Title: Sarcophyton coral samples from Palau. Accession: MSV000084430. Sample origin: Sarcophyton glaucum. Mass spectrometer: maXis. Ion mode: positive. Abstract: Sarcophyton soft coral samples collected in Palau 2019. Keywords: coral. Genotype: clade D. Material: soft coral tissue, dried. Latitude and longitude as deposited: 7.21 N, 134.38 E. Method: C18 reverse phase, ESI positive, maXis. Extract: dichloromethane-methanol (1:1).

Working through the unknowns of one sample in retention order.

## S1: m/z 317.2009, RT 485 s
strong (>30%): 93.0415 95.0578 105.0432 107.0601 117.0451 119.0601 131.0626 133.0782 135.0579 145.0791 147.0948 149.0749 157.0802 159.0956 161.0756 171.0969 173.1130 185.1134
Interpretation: Fragments with one fitting formula: 119.0601 C7H7N2+, 117.0451 C7H5N2+, 107.0601 C6H7N2+.

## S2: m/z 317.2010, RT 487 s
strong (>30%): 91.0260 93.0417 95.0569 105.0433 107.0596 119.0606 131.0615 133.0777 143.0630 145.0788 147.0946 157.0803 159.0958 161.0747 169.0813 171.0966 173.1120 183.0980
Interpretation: Fragments with one fitting formula: 119.0606 C7H7N2+.

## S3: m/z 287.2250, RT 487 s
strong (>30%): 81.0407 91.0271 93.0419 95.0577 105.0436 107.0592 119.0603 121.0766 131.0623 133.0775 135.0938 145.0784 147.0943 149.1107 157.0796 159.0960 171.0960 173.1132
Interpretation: No confident match or formula.

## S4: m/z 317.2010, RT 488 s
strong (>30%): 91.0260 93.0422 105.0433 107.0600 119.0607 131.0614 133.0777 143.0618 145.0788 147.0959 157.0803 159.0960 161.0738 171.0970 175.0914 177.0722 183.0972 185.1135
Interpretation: Fragments with one fitting formula: 119.0607 C7H7N2+, 107.0600 C6H7N2+.

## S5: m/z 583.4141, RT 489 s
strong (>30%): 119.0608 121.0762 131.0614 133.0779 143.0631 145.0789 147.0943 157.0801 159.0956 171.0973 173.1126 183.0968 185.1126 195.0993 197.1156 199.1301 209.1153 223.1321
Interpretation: Fragments with one fitting formula: 119.0608 C7H7N2+.

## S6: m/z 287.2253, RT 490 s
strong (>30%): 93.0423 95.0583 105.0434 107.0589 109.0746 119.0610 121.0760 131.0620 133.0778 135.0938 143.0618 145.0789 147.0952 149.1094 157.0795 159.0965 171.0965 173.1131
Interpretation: No confident match or formula.

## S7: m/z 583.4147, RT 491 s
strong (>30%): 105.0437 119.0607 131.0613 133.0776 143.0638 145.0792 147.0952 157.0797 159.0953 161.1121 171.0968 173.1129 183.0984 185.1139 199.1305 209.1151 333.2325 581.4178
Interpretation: Fragments with one fitting formula: 119.0607 C7H7N2+.

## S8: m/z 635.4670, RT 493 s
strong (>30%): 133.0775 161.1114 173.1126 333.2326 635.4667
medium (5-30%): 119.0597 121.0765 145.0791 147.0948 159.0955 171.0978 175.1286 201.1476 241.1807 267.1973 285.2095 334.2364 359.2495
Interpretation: Not annotated.

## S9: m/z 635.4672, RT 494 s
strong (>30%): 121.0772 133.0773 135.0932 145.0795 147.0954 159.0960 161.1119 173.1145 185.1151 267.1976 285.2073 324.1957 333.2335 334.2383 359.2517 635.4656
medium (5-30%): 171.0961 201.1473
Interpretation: Not annotated.

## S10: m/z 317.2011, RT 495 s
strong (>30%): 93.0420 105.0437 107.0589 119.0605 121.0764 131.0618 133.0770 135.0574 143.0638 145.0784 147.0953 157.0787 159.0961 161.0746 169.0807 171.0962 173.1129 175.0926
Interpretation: Fragments with one fitting formula: 119.0605 C7H7N2+.

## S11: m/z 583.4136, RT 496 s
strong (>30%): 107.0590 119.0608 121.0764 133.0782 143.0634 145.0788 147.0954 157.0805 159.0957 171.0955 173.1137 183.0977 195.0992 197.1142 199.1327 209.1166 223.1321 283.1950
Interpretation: Fragments with one fitting formula: 119.0608 C7H7N2+.

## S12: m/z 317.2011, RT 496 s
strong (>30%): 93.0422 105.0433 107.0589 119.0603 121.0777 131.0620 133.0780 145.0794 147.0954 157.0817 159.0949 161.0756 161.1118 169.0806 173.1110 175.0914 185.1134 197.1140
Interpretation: Fragments with one fitting formula: 119.0603 C7H7N2+.

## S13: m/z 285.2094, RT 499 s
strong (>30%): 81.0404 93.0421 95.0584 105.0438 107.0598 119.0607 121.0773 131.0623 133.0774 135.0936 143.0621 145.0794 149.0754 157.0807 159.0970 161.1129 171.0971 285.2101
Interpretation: Fragments with one fitting formula: 119.0607 C7H7N2+.

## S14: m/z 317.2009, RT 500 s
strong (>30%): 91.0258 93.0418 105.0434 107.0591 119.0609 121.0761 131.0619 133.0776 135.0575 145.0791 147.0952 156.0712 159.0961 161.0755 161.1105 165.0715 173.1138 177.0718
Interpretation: Fragments with one fitting formula: 119.0609 C7H7N2+.

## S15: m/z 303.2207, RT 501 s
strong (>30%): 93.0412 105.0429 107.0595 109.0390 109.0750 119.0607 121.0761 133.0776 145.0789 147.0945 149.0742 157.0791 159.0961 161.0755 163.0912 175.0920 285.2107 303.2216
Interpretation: Mass differences fit H2O to 285.2107.

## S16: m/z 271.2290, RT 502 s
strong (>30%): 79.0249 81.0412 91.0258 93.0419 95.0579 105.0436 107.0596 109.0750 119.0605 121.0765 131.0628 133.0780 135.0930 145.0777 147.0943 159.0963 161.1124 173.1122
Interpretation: Not annotated.

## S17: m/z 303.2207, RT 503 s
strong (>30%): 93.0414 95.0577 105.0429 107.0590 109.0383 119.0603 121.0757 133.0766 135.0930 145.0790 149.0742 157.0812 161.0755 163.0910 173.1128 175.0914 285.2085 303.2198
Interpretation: Mass differences fit H2O to 285.2085.

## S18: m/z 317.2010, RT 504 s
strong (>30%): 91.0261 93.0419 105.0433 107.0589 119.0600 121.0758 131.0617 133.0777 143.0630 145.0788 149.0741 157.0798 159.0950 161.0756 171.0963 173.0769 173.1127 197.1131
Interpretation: Fragments with one fitting formula: 119.0600 C7H7N2+.

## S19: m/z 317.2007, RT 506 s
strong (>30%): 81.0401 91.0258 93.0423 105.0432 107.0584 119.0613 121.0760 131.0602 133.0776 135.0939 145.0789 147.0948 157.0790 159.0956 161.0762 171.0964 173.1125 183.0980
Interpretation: No confident match or formula.

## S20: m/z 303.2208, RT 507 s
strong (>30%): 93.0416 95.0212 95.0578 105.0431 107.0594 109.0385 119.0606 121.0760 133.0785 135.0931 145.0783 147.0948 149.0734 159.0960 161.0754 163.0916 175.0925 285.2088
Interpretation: Mass differences fit H2O to 285.2088.

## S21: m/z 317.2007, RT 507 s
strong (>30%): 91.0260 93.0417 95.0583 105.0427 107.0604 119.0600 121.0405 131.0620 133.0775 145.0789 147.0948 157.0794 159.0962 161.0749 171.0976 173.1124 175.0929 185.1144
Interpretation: Fragments with one fitting formula: 119.0600 C7H7N2+, 107.0604 C6H7N2+.

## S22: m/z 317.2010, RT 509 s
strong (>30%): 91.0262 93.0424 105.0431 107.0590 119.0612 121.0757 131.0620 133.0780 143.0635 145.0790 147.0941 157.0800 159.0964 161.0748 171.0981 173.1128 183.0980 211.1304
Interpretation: No annotation.

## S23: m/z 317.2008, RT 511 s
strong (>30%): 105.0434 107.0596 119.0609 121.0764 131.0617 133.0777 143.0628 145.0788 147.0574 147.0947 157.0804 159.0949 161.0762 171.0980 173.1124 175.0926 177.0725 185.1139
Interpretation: Fragments with one fitting formula: 119.0609 C7H7N2+.

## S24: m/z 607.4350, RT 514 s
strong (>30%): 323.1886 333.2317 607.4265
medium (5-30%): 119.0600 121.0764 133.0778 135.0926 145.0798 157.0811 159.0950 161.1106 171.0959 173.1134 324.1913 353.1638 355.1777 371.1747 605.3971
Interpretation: Fragments with one fitting formula: 119.0600 C7H7N2+.

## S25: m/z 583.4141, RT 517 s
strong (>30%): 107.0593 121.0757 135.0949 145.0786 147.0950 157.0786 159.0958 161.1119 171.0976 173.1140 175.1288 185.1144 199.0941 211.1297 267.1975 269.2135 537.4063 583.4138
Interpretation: Mass differences fit CH2O2 to 537.4063.
